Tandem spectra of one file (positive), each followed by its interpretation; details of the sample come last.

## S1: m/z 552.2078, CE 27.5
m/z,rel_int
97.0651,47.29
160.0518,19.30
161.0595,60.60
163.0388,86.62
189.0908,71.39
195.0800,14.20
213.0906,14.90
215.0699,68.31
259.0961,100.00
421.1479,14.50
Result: Tentative composition C26H34NO12+. Confidence 0.83.
Annotated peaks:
- 259.0961 C15H15O4+
- 215.0699 C13H11O3+
- 213.0906 C14H13O2+
- 195.0800 C14H11O+
- 189.0908 C12H13O2+
- 163.0388 C9H7O3+
- 161.0595 C10H9O2+
- 160.0518 C10H8O2+•
- 97.0651 C6H9O+

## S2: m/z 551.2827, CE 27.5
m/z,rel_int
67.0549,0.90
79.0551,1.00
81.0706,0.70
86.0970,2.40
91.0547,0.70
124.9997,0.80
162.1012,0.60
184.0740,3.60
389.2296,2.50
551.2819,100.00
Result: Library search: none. Formula: undetermined. Neutral losses: C6H10O5 to 389.2296. Low-mass fragments fit 91.0547 C7H7+, 86.0970 C5H12N+. Commonly read as 91.0547 (benzyl or tropylium), though other structures fit.

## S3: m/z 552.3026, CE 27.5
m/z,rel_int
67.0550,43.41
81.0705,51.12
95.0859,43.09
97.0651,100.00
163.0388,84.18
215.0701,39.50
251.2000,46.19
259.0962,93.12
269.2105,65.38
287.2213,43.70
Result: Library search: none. Formula: undetermined. Low-mass fragments fit 97.0651 C6H9O+, 95.0859 C7H11+, 81.0705 C6H9+.

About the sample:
Species named by the depositors: Alsophila spinulosa
MS platform: Q Exactive
Study: Reference metabolome of Alsophila spinulosa, several tissues, redundant spectra removed
